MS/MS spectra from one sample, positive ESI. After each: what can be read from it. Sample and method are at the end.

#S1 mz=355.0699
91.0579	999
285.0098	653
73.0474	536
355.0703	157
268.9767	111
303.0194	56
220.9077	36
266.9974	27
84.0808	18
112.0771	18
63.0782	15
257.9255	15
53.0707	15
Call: Reads as siloxane background ion. (p = 0.95). RT = 1018 s

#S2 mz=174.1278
174.1279	999	C12H16N+ precursor
132.0808	199	C9H10N+ loss of C3H6
88.0218	159
159.1045	74	C11H13N+•
118.0655	66	C8H8N+ loss of C4H8
93.0541	28
67.9048	26
99.0443	24
61.9539	24
Call: [M+H]+ of C12H15N, probably 2,2,4-Trimethyl-1,2-dihydroquinoline, CC1=CC(C)(C)Nc2ccccc21. (p = 0.80). RT = 1019 s.
Possible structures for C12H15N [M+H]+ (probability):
- 2,2,4-Trimethyl-1,2-dihydroquinoline, CC1=CC(C)(C)Nc2ccccc21, p=80%
- something else, p=20%

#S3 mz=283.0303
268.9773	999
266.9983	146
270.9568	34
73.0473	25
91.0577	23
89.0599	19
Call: Reads as inorganic or metal-containing ion. (p = 0.80). RT = 1019 s

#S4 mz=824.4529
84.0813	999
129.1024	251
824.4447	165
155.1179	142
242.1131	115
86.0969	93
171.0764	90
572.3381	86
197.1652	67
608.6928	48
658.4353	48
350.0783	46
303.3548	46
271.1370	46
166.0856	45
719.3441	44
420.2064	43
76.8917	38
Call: Low-mass fragments fit 171.0764 C7H11N2O3+, 129.1024 C6H13N2O+, 86.0969 C5H12N+, 84.0813 C5H10N+. RT = 1021 s

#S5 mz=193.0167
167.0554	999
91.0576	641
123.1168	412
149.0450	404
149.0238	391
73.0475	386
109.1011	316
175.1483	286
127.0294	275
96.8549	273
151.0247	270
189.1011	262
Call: Reads as siloxane background ion. (p = 0.95). RT = 1022 s

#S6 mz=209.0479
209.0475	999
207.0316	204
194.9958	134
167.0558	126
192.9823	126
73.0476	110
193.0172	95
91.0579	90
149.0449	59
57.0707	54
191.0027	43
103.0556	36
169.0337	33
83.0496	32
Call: Reads as siloxane background ion. (p = 0.95). RT = 1022 s

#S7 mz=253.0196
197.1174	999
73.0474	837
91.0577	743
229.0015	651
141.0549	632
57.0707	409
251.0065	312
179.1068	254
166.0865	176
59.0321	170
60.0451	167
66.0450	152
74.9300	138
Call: Probably not a sample metabolite as such: iron adduct ion, FeC7H17O4S+. This scan alone may not settle the call. (p = 0.90). RT = 1023 s

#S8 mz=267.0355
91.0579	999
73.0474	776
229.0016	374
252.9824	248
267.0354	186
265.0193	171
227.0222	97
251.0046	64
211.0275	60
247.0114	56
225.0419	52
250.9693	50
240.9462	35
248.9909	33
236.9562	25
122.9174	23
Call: Reads as metal adduct ion. This scan alone may not settle the call. (p = 0.95). RT = 1023 s

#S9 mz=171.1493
89.0714	999	C3H9N2O+ loss of C6H10
72.0449	937	C3H6NO+ loss of C6H13N
171.1491	932	C9H19N2O+ precursor
83.0860	254	C6H11+ loss of C3H8N2O
55.0549	121	C4H7+
86.0970	56	C5H12N+ loss of C4H7NO
72.0814	44	C4H10N+ loss of C5H9NO
112.9668	28
69.0703	24
139.0187	16
116.9721	14
71.9407	13
72.9376	12
97.1009	12
131.9739	12
113.9640	11
56.9653	10
121.0069	10
84.0445	10
Call: C9H19N2O+; most likely C9H18N2O as [M+H]+. No structure assigned. (p = 0.89). RT = 1023 s.
Possible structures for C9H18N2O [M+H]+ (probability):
- 3-Cyclohexyl-1,1-dimethylurea, CN(C)C(=O)NC1CCCCC1, p=28%
- something else, p=72%

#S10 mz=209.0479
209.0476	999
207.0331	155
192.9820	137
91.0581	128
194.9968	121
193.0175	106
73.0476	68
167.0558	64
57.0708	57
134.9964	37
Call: Reads as siloxane background ion. (p = 0.95). RT = 1029 s

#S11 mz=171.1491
89.0714	999	C3H9N2O+ loss of C6H10
171.1492	956	C9H19N2O+ precursor
72.0450	939	C3H6NO+ loss of C6H13N
83.0861	249	C6H11+ loss of C3H8N2O
55.0549	119	C4H7+
69.0704	29
91.0578	18
73.0474	16
72.0814	15
135.1179	12
98.0608	11
116.0434	11
98.0693	11
109.9496	11
142.1223	11
143.0837	11
Call: C9H19N2O+; most likely C9H18N2O as [M+H]+. No structure assigned. (p = 0.90). RT = 1029 s.
Possible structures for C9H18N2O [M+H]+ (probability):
- 3-Cyclohexyl-1,1-dimethylurea, CN(C)C(=O)NC1CCCCC1, p=28%
- something else, p=72%

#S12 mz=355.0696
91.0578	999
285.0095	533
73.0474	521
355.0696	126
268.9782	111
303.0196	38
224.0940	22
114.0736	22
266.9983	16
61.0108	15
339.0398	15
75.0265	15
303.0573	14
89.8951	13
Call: Reads as siloxane background ion. (p = 0.95). RT = 1030 s

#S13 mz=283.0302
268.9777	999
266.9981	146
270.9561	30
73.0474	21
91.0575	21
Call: Reads as inorganic or metal-containing ion. (p = 0.80). RT = 1030 s

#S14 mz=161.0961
133.0649	999	C9H9O+ loss of C2H4
161.0962	926	C11H13O+ precursor
120.0559	338
93.0452	272
68.0501	176
119.0859	165	C9H11+ loss of C2H2O
133.1013	144	C10H13+ loss of CO
105.0700	132	C8H9+ loss of C3H4O
95.0608	109
96.0447	102
134.0713	100
121.0635	100
119.0606	97
91.0547	79	C7H7+ loss of C4H6O
79.0295	65
92.0499	51
88.0222	45
67.0296	42
93.0384	41
54.0343	39
146.0724	38
111.0557	37
Call: Best ion formula, uncertain: C11H13O+. (p = 0.66). RT = 1031 s

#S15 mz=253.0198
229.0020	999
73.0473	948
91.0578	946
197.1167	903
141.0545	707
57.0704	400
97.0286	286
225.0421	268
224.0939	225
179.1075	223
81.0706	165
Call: Probably not a sample metabolite as such: iron adduct ion, FeC7H17O4S+. This scan alone may not settle the call. (p = 0.90). RT = 1031 s

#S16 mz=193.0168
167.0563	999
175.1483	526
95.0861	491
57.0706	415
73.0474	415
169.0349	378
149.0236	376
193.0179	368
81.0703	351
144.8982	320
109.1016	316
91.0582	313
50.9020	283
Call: Reads as siloxane background ion. This scan alone may not settle the call. (p = 0.93). RT = 1032 s

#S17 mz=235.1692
235.1694	999	C15H23O2+ precursor
57.0705	371	C4H9+
179.1074	311	C11H15O2+ loss of C4H8
228.0223	57
217.1947	43
232.8609	43
71.0476	42
71.9596	40
Call: [M+H]+ of C15H22O2; best candidate, uncertain: 3,5-Ditert-butyl-4-hydroxybenzaldehyde, CC(C)(C)c1cc(C=O)cc(C(C)(C)C)c1O. (p = 0.53). RT = 1033 s.
Possible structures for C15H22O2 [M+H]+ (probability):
- 3,5-Ditert-butyl-4-hydroxybenzaldehyde, CC(C)(C)c1cc(C=O)cc(C(C)(C)C)c1O, p=53%
- 3,5-Di-tert-butylsalicylaldehyde, CC(C)(C)c1cc(C=O)c(O)c(C(C)(C)C)c1, p=7%
- 2-methyl-1-[3-methyl-4-(2-methylpropoxy)phenyl]propan-1-one, Cc1cc(C(=O)C(C)C)ccc1OCC(C)C, p=7%
- something else, p=33%

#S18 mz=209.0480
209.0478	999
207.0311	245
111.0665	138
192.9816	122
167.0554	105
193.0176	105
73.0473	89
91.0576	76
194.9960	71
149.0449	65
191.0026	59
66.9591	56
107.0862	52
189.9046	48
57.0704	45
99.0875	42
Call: Reads as siloxane background ion. (p = 0.95). RT = 1034 s

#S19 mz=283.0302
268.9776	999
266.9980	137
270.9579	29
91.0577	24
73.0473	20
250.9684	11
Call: Reads as inorganic or metal-containing ion. (p = 0.80). RT = 1035 s

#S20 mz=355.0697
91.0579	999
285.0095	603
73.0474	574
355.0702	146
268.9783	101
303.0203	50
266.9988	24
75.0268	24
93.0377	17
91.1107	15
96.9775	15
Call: Reads as siloxane background ion. (p = 0.95). RT = 1035 s

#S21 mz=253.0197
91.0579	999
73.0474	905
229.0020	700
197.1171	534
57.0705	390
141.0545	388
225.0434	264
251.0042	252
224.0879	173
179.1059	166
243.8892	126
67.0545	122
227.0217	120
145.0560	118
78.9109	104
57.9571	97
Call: Probably not a sample metabolite as such: iron adduct ion, FeC7H17O4S+. (p = 0.92). RT = 1037 s

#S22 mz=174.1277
174.1278	999	C12H16N+ precursor
132.0809	203	C9H10N+ loss of C3H6
88.0220	190
159.1038	122	C11H13N+•
118.0657	86	C8H8N+ loss of C4H8
144.0807	39	C10H10N+ loss of C2H6
145.0886	39	C10H11N+•
158.0968	37	C11H12N+ loss of CH4
93.0367	36
167.0559	34
146.0963	24	C10H12N+ loss of C2H4
75.0264	21
146.0821	20
Call: [M+H]+ of C12H15N, probably 2,2,4-Trimethyl-1,2-dihydroquinoline, CC1=CC(C)(C)Nc2ccccc21. (p = 0.82). RT = 1038 s.
Possible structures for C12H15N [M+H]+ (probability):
- 2,2,4-Trimethyl-1,2-dihydroquinoline, CC1=CC(C)(C)Nc2ccccc21, p=82%
- something else, p=18%

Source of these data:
Acquired on: Q Exactive HF
Method: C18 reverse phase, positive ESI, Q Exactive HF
Run type: pooled QC
Project: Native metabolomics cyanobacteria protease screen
